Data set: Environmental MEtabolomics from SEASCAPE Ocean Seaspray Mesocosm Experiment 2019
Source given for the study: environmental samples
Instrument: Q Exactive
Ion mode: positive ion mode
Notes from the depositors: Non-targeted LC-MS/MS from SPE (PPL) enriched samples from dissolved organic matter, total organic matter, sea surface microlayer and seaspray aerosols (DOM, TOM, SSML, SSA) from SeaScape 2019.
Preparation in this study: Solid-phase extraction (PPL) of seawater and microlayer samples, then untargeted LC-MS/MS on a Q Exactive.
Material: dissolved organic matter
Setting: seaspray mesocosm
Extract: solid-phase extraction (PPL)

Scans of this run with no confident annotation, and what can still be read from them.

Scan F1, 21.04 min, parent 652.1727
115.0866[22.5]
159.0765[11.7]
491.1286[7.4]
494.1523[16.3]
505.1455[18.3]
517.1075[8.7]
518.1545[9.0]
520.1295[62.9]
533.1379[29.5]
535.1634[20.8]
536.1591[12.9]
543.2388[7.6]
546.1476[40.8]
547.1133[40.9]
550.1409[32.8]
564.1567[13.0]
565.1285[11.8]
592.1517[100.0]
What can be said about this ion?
Mass differences fit C2H4O2 to 592.1517, C5H8O4 to 520.1295. Low-mass fragments fit 159.0765 C6H11N2O3+, 115.0866 C5H11N2O+. Formula: undetermined. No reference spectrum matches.

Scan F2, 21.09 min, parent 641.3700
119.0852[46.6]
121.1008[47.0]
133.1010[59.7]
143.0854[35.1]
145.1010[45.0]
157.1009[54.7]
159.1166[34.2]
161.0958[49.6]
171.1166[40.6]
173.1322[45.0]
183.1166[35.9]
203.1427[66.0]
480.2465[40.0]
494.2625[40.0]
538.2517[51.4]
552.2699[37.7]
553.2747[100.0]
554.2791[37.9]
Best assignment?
Low-mass fragments fit 173.1322 C13H17+, 171.1166 C13H15+, 159.1166 C12H15+, 157.1009 C12H13+, 145.1010 C11H13+, 143.0854 C11H11+, 133.1010 C10H13+, 121.1008 C9H13+, 119.0852 C9H11+. Formula: undetermined. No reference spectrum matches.

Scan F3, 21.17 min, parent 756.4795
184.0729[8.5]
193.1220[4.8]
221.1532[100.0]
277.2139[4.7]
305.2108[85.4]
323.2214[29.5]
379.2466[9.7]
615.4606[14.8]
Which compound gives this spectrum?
Best ion formula, uncertain: C40H71NO10P+. Confidence 0.54.
Peak formulas, by exact mass: 615.4606 = C38H63O6+; 379.2466 = C22H35O5+; 323.2214 = C19H31O4+; 305.2108 = C19H29O3+; 221.1532 = C14H21O2+; 193.1220 = C12H17O2+; 184.0729 = C5H15NO4P+

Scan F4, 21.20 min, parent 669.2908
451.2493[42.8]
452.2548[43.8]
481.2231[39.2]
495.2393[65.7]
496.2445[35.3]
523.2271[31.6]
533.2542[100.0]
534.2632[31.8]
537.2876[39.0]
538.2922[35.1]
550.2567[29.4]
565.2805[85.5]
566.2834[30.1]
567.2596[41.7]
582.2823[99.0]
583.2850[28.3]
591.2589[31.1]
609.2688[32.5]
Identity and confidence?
Best ion formula, uncertain: C37H41N4O8+. Confidence 0.65.
Peak formulas, by exact mass: 609.2688 = C35H37N4O6+ (C2H4O2 lost); 591.2589 = C35H35N4O5+ (C2H6O3 lost); 567.2596 = C33H35N4O5+; 565.2805 = C34H37N4O4+; 550.2567 = C35H36NO5+; 538.2922 = C33H38N4O3+•; 537.2876 = C35H39NO4+•; 534.2632 = C35H36NO4+; 533.2542 = C33H33N4O3+; 481.2231 = C29H29N4O3+; 451.2493 = C29H31N4O+

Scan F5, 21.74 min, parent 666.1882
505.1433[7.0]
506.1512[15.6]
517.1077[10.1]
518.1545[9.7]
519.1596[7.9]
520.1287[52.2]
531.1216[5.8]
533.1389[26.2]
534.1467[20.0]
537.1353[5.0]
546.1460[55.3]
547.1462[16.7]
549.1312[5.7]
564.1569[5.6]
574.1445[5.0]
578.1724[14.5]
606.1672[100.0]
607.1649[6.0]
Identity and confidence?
Mass differences fit C2H4O2 to 606.1672, C5H8O4 to 534.1467, C6H10O4 to 520.1287. Formula: undetermined. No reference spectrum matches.

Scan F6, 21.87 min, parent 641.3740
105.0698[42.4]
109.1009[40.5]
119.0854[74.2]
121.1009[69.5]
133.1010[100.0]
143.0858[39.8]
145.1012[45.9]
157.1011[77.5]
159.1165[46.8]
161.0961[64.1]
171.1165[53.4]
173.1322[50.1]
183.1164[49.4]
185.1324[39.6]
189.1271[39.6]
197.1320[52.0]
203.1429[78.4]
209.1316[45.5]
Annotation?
Ranked ion formulas (unconfirmed): C30H57O14+, score 0.87. The first would be C30H56O14 as [M+H]+. Assuming C30H57O14+: peaks explained: 209.1316 C16H17+, 203.1429 C14H19O+, 197.1320 C15H17+, 189.1271 C13H17O+, 185.1324 C14H17+, 183.1164 C14H15+, 173.1322 C13H17+, 171.1165 C13H15+, 161.0961 C11H13O+, 159.1165 C12H15+, 157.1011 C12H13+, 145.1012 C11H13+, 143.0858 C11H11+, 133.1010 C10H13+, 121.1009 C9H13+, 119.0854 C9H11+, 109.1009 C8H13+, 105.0698 C8H9+. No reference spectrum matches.

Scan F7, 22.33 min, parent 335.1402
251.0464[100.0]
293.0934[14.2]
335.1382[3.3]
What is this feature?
Ion C18H24O4P+, likely [M+H]+ of C18H23O4P; structure open. Likely class: Organic phosphoric acids and derivatives. This scan alone may not settle the call. Confidence 0.91.
Chance of each structure for C18H23O4P [M+H]+: 0.06 bis(2-propan-2-ylphenyl) hydrogen phosphate, CC(C)c1ccccc1OP(=O)(O)Oc1ccccc1C(C)C; 0.06 bis(4-propan-2-ylphenyl) hydrogen phosphate, CC(C)c1ccc(OP(=O)(O)Oc2ccc(C(C)C)cc2)cc1; 0.06 bis(3-propan-2-ylphenyl) hydrogen phosphate, CC(C)c1cccc(OP(=O)(O)Oc2cccc(C(C)C)c2)c1; 0.82 other
Peak formulas, by exact mass: 335.1382 = C18H24O4P+ (precursor); 293.0934 = C15H18O4P+ (C3H6 lost); 251.0464 = C12H12O4P+ (C6H12 lost)

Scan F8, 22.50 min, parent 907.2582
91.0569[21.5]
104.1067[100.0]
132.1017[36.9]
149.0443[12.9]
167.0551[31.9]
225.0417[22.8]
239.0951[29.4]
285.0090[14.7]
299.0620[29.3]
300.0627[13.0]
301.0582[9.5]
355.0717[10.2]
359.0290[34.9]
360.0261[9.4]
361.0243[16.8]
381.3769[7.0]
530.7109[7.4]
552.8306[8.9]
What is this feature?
Low-mass fragments fit 149.0443 C5H9O5+, 132.1017 C6H14NO2+, 104.1067 C5H14NO+. Possible markers: 104.1067 (choline). Formula: undetermined. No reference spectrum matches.

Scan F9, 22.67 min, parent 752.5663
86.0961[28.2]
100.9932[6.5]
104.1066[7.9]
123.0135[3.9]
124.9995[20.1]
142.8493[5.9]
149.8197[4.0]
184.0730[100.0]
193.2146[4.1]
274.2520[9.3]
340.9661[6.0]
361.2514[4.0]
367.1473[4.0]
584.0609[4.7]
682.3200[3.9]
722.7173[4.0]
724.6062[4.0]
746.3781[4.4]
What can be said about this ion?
Low-mass fragments fit 104.1066 C5H14NO+, 86.0961 C5H12N+. Formula: undetermined. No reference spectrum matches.

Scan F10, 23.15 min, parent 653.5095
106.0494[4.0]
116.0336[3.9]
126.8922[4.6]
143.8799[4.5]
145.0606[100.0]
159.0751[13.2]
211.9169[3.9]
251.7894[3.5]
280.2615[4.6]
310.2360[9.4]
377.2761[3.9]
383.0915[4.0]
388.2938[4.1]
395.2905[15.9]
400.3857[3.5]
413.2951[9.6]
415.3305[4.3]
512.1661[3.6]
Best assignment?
Tentatively CC(C)CCCCCCCC=CCCC(=O)OC(CCCCCCCCCCCC(C)C)CC(=O)NCC(=O)NC(CO)C(=O)O or a related isomer (C37H68N2O7, [M+H]+). Likely class: Carboxylic acids and derivatives. Another ion of the same compound would help confirm this. Confidence 0.51.
Peak formulas, by exact mass: 395.2905 = C22H39N2O4+; 310.2360 = C18H32NO3+; 159.0751 = C6H11N2O3+; 145.0606 = C5H9N2O3+

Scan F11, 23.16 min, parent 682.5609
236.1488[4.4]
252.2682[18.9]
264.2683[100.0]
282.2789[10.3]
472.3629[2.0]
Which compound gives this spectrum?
Tentatively the lipid HexCer 34:1;O2 (C40H77NO8, [M+H-H2O]+). Confidence 0.69.
Peak formulas, by exact mass: 282.2789 = C18H36NO+; 264.2683 = C18H34N+; 252.2682 = C17H34N+; 236.1488 = C10H22NO5+

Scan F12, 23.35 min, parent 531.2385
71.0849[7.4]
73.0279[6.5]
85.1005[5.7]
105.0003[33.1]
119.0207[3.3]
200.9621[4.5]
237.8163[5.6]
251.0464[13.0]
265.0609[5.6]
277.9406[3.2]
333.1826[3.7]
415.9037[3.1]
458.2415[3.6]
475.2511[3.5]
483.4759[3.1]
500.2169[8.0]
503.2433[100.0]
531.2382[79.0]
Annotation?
Mass differences fit CO to 503.2433. Low-mass fragments fit 85.1005 C6H13+, 73.0279 C3H5O2+, 71.0849 C5H11+. Formula: undetermined. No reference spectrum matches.

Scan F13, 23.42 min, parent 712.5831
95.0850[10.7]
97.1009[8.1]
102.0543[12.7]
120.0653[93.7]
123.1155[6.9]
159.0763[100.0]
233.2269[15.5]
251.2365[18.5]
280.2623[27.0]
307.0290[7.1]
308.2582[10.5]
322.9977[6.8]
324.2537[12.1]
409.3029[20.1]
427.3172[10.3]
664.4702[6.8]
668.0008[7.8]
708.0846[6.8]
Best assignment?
Low-mass fragments fit 159.0763 C6H11N2O3+, 120.0653 C4H10NO3+, 102.0543 C4H8NO2+, 97.1009 C7H13+, 95.0850 C7H11+. Ranked ion formulas (unconfirmed): C40H78N3O7+, score 0.09. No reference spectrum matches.

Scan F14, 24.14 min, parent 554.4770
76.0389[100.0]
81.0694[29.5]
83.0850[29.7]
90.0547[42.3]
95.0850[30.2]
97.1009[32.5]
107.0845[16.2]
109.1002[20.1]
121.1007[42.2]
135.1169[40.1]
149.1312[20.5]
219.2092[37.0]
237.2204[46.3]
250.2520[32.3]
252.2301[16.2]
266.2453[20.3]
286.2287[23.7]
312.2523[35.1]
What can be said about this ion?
Tentatively CC(C)CCCCCCCCCCCC(=O)OC(CCCCCCCCCCC(C)C)CC(=O)NCC(=O)O or a related isomer (C33H63NO5, [M+H]+). Likely class: Carboxylic acids and derivatives. Confidence 0.52.
Chance of each structure for C33H63NO5 [M+H]+: 0.15 Topostin B-553, CCCCCCCCCCCCCC(CC(=O)NCC(=O)O)OC(=O)CCCCCCCCCCCC(C)C; 0.12 CC(C)CCCCCCCCCCCC(=O)OC(CCCCCCCCCCC(C)C)CC(=O)NCC(=O)O; 0.73 other
Peak formulas, by exact mass: 312.2523 = C18H34NO3+; 286.2287 = C20H30O+•; 250.2520 = C17H32N+; 237.2204 = C16H29O+; 149.1312 = C11H17+; 135.1169 = C10H15+; 121.1007 = C9H13+; 109.1002 = C8H13+; 107.0845 = C8H11+; 97.1009 = C7H13+; 95.0850 = C7H11+; 90.0547 = C3H8NO2+; 83.0850 = C6H11+; 81.0694 = C6H9+; 76.0389 = C2H6NO2+

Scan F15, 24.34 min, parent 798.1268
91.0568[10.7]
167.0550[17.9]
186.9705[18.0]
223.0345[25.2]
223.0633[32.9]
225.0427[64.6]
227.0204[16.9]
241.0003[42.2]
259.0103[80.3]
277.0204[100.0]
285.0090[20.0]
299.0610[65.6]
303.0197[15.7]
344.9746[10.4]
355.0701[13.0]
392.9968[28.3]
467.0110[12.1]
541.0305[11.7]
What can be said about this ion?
Likely siloxane background ion. Confidence 0.95.
